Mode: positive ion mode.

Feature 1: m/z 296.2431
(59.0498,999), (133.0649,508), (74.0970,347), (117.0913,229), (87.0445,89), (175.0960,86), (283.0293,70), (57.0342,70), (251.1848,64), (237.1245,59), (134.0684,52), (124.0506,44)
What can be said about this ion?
Assigned ions: 74.0970 C4H12N+, 59.0498 C3H7O+. Tentative composition C14H34NO5+. Estimated probability 0.56. Retention time: 149 s.

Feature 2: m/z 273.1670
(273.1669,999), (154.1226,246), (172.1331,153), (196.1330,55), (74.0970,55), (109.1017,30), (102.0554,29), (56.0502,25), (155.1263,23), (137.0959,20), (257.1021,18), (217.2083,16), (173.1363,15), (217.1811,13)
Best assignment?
The ion is C12H26NaO5+. Another ion of the same compound would help confirm this. Retention time: 159 s.

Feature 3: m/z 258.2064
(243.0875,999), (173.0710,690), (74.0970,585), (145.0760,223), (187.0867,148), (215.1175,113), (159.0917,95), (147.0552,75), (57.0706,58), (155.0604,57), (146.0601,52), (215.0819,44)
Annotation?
Tentative composition C14H28NO3+. Some main peaks are unassigned, so the spectrum may be mixed. Retention time: 144 s.

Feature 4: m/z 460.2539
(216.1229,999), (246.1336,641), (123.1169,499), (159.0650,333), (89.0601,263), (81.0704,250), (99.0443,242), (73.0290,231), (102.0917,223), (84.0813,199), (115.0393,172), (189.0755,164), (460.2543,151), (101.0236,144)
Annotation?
Likely formula C22H37NO9 ([M+H]+, ion C22H38NO9+). Estimated probability 0.82. Retention time: 147 s.
Structure candidates for C22H37NO9 [M+H]+, most likely first: 20% COC(=O)CCC(=O)OC1CC(C)(C)N(CCOC(=O)CCC(=O)OCCO)C(C)(C)C1 (in silico); 80% none of these

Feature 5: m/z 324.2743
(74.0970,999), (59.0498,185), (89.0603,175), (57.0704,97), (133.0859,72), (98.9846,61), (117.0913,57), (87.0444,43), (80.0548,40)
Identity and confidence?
Tentative composition C16H38NO5+. Estimated probability 0.66. Retention time: 163 s.

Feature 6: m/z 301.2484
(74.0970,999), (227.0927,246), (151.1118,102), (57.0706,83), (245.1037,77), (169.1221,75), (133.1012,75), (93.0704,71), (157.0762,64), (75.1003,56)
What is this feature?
Tentative composition C16H33N2O3+. Another ion of the same compound would help confirm this. Estimated probability 0.67. Retention time: 142 s.

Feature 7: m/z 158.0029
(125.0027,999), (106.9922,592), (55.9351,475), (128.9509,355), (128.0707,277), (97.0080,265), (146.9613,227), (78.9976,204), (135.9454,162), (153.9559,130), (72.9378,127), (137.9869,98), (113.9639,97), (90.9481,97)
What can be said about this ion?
Unknown. Retention time: 163 s.

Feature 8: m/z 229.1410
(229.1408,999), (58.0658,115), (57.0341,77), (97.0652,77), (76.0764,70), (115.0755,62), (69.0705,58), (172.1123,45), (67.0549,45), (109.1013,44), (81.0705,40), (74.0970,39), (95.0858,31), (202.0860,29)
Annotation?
Tentative composition C10H22NaO4+. Another ion of the same compound would help confirm this. Estimated probability 0.80. Retention time: 149 s.

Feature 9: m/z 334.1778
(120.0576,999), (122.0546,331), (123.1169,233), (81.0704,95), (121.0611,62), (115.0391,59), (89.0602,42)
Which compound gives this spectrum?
Likely formula C16H28ClNO4 ([M+H]+, ion C16H29ClNO4+). This scan alone may not settle the call. Estimated probability 0.71. Retention time: 141 s.
Structure candidates for C16H28ClNO4 [M+H]+, most likely first: 10% CC1(C)CC(OC(=O)CCCC(=O)O)CC(C)(C)N1CCCl (in silico); 90% none of these

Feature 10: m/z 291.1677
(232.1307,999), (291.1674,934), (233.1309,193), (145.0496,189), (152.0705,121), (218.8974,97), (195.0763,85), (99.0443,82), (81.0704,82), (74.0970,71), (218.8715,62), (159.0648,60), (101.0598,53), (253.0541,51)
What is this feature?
Small ions: 99.0443 C5H7O2+, 81.0704 C6H9+, 74.0970 C4H12N+. Retention time: 159 s.

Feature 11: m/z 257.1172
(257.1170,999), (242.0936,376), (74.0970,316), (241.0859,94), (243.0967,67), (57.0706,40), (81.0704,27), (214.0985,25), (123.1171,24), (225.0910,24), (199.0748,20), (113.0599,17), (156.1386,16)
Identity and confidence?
Likely formula C16H16O3 ([M+H]+, ion C16H17O3+). Estimated probability 0.87. Retention time: 151 s.

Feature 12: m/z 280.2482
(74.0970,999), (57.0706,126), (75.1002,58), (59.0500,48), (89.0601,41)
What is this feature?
Peaks explained: 74.0970 C4H12N+, 59.0500 C3H7O+, 57.0706 C4H9+. Tentative composition C14H34NO4+. Estimated probability 0.51. Retention time: 151 s.

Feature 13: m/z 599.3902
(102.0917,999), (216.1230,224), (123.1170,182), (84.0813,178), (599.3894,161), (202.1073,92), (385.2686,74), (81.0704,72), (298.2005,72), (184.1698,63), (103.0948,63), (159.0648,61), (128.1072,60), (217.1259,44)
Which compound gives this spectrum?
Small ions: 123.1170 C9H15+, 102.0917 C5H12NO+, 84.0813 C5H10N+. Commonly read as 84.0813 (lysine or pipecolate immonium), though other structures fit. Retention time: 143 s.

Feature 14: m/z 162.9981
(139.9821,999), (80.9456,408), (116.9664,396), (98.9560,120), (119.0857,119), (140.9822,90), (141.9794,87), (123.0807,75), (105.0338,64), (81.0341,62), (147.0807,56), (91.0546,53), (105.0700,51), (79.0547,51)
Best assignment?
Likely inorganic or metal-containing ion. Estimated probability 0.80. Retention time: 147 s.

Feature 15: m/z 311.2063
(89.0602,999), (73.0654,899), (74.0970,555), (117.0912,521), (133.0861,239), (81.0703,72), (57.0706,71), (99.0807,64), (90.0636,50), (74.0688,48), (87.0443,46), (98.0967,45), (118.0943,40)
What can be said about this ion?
Assigned ions: 89.0602 C4H9O2+, 73.0654 C4H9O+. Tentatively CCOCCOCCOCCOCCOCCOCCO (C14H30O7, [M+H]+). Estimated probability 0.62. Retention time: 143 s.
Structure candidates for C14H30O7 [M+H]+, most likely first: 62% CCOCCOCCOCCOCCOCCOCCO; 38% none of these

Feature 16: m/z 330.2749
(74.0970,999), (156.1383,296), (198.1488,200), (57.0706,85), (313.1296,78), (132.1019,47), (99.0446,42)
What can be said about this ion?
Small ions: 74.0970 C4H12N+. Candidate ion formulas, none certain: C17H36N3O3+ (51% of fragment height). Retention time: 146 s.

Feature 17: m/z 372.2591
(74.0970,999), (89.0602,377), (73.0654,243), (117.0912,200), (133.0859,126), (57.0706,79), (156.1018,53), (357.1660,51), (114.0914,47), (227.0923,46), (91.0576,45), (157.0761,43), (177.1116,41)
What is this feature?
The ion is C16H38NO8+. Class: Organooxygen compounds. This scan alone may not settle the call. Estimated probability 0.94. Retention time: 150 s.

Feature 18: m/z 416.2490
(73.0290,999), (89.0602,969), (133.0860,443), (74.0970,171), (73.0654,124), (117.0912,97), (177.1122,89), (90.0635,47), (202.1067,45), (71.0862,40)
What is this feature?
Tentative composition C17H38NO10+. Estimated probability 0.52. Retention time: 148 s.
Structure candidates for C17H34O10 [M+NH4]+, most likely first: 12% O=COCCOCCOCCOCCOCCOCCOCCOCCO (in silico); 4% O=C(O)CCOCCOCCOCCOCCOCCOCCOCCO; 84% none of these

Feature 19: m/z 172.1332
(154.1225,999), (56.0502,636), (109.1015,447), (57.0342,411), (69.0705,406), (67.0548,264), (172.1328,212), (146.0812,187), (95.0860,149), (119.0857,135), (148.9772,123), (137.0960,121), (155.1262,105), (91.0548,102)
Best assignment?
Losses from the precursor: H2O to 154.1225, H2O + NH3 to 137.0960. Likely formula C9H17NO2 ([M+H]+, ion C9H18NO2+). Estimated probability 0.78. Retention time: 161 s.

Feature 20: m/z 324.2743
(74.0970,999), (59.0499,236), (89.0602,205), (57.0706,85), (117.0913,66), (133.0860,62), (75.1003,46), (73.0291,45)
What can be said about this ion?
Tentative composition C16H38NO5+. Estimated probability 0.66. Retention time: 140 s.

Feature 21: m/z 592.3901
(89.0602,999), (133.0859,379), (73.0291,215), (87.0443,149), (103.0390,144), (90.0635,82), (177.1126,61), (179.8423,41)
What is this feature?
Likely formula C26H54O13 ([M+NH4]+, ion C26H58NO13+). Class: Organooxygen compounds. This scan alone may not settle the call. Estimated probability 0.76. Retention time: 165 s.
Structure candidates for C26H54O13 [M+NH4]+, most likely first: 13% CCOCCOCCOCCOCCOCCOCCOCCOCCOCCOCCOCCOCCO; 7% OCCOCCOCCOCCOCCOCCCCOCCOCCOCCOCCOCCOCCO; 80% none of these

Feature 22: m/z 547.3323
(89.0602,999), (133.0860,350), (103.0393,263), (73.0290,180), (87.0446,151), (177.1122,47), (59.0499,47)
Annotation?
Likely dodecaethylene glycol, OCCOCCOCCOCCOCCOCCOCCOCCOCCOCCOCCOCCO (C24H50O13, [M+H]+). Class: Organooxygen compounds. Estimated probability 0.81. Retention time: 164 s.
Structure candidates for C24H50O13 [M+H]+, most likely first: 81% dodecaethylene glycol, OCCOCCOCCOCCOCCOCCOCCOCCOCCOCCOCCOCCO; 19% none of these

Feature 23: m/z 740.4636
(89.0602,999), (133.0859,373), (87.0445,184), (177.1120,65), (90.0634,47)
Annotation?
Main product ions: 177.1120 C8H17O4+, 133.0859 C6H13O3+, 89.0602 C4H9O2+, 87.0445 C4H7O2+. Likely HO-PEG16-OH, OCCOCCOCCOCCOCCOCCOCCOCCOCCOCCOCCOCCOCCOCCOCCOCCO (C32H66O17, [M+NH4]+). Estimated probability 0.84. Retention time: 161 s.
Structure candidates for C32H66O17 [M+NH4]+, most likely first: 84% HO-PEG16-OH, OCCOCCOCCOCCOCCOCCOCCOCCOCCOCCOCCOCCOCCOCCOCCOCCO; 16% none of these

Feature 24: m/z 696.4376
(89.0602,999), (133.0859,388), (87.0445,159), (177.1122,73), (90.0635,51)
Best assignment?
Peaks explained: 177.1122 C8H17O4+, 133.0859 C6H13O3+, 89.0602 C4H9O2+, 87.0445 C4H7O2+. Likely HO-PEG15-OH, OCCOCCOCCOCCOCCOCCOCCOCCOCCOCCOCCOCCOCCOCCOCCO (C30H62O16, [M+NH4]+). Class: Organooxygen compounds. Estimated probability 0.89. Retention time: 154 s.
Structure candidates for C30H62O16 [M+NH4]+, most likely first: 89% HO-PEG15-OH, OCCOCCOCCOCCOCCOCCOCCOCCOCCOCCOCCOCCOCCOCCOCCO; 11% none of these

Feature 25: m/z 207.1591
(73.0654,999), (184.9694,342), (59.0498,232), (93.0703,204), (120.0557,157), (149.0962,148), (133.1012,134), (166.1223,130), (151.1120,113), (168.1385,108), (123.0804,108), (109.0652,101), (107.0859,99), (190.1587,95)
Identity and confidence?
Fragments: 123.0804 C8H11O+, 93.0703 C7H9+, 73.0654 C4H9O+, 59.0498 C3H7O+. Likely formula C10H22O4 ([M+H]+, ion C10H23O4+). Estimated probability 0.73. Retention time: 144 s.
Structure candidates for C10H22O4 [M+H]+, most likely first: 9% COCC(C)OCC(C)OCC(C)O; 4% 2-[2-(2-methoxypropoxy)propoxy]propan-1-ol, COC(C)COC(C)COC(C)CO; 87% none of these

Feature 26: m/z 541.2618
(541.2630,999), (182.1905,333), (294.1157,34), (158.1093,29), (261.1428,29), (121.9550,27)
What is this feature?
Tentative composition C22H46KO12+. Another ion of the same compound would help confirm this. Retention time: 154 s.

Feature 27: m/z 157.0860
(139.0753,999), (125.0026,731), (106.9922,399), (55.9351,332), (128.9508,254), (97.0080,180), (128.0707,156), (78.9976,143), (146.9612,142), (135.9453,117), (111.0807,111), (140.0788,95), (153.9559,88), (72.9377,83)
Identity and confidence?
Losses from the precursor: H2O to 139.0753, CH2O2 to 111.0807. Likely formula C8H12O3 ([M+H]+, ion C8H13O3+). Some main peaks are unassigned, so the spectrum may be mixed. Retention time: 142 s.

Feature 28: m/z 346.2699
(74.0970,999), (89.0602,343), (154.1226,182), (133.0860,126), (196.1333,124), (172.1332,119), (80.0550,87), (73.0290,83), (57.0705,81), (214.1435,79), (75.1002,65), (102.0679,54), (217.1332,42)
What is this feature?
Small ions: 133.0860 C6H13O3+, 89.0602 C4H9O2+, 74.0970 C4H12N+. Commonly read as 89.0602 (polyethylene glycol unit), though other structures fit. Candidate ion formulas, none certain: C17H36N3O4+ (55% of fragment height). Retention time: 149 s.

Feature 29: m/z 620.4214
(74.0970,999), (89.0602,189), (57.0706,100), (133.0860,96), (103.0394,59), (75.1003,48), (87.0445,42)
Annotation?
Small ions: 133.0860 C6H13O3+, 89.0602 C4H9O2+, 74.0970 C4H12N+. Commonly read as 89.0602 (polyethylene glycol unit), though other structures fit. Retention time: 164 s.

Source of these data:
Source given for the study: environmental samples
Mass spectrometer: Q Exactive HF
Preparation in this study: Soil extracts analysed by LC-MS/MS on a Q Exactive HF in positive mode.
Material: forest soil
Method: positive mode LC-MS/MS, Q Exactive HF
Setting: forest
Dataset: Tuebingen Forest Soil Meta-Metabolome
Keywords: Soil, Meta-Metabolome
